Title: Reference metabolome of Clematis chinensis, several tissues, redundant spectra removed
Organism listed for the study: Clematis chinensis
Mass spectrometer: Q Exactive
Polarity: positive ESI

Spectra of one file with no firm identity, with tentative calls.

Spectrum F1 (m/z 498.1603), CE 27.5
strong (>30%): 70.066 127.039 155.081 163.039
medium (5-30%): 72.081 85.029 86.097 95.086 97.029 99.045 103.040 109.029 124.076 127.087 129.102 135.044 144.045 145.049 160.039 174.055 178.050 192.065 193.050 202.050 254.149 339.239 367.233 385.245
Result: C22H28NO12+; most likely C22H27NO12 as [M+H]+. No structure assigned. (p = 0.84).
Fragment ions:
- 70.066 = C4H8N+
- 72.081 = C4H10N+
- 85.029 = C4H5O2+
- 86.097 = C5H12N+
- 95.086 = C7H11+
- 97.029 = C5H5O2+
- 99.045 = C5H7O2+
- 103.040 = C4H7O3+
- 109.029 = C6H5O2+
- 124.076 = C7H10NO+
- 127.039 = C6H7O3+
- 135.044 = C8H7O2+
- 144.045 = C9H6NO+
- 145.049 = C6H9O4+
- 160.039 = C9H6NO2+
- 163.039 = C9H7O3+
- 174.055 = C10H8NO2+
- 178.050 = C9H8NO3+
- 192.065 = C10H10NO3+
- 193.050 = C10H9O4+
- 202.050 = C11H8NO3+

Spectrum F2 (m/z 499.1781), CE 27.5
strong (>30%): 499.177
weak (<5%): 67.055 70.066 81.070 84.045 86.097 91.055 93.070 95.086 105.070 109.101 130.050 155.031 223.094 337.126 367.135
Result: Neutral losses: C6H10O5 to 337.126. Fragments with one fitting formula: 130.050 C5H8NO3+, 109.101 C8H13+, 105.070 C8H9+, 95.086 C7H11+, 93.070 C7H9+, 91.055 C7H7+, 86.097 C5H12N+, 84.045 C4H6NO+, 81.070 C6H9+, 70.066 C4H8N+, 67.055 C5H7+. Commonly read as 91.055 (benzyl or tropylium), 86.097 (leucine or isoleucine immonium), 84.045 (glutamate or glutamine fragment), though other structures fit.

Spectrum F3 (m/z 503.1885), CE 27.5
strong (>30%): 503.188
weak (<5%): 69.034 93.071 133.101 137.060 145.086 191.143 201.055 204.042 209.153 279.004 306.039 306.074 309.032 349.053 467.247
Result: Ion formula probably C24H32NaO10+. (p = 0.80).
Fragment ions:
- 69.034 = C4H5O+
- 93.071 = C7H9+
- 133.101 = C10H13+
- 137.060 = C8H9O2+
- 145.086 = C7H13O3+
- 191.143 = C13H19O+
- 201.055 = C12H9O3+
- 204.042 = C11H8O4+•
- 209.153 = C13H21O2+
- 306.039 = C14H10O8+•
- 306.074 = C15H14O7+•
- 349.053 = C14H14NaO9+
- 503.188 = C24H32NaO10+ (precursor)
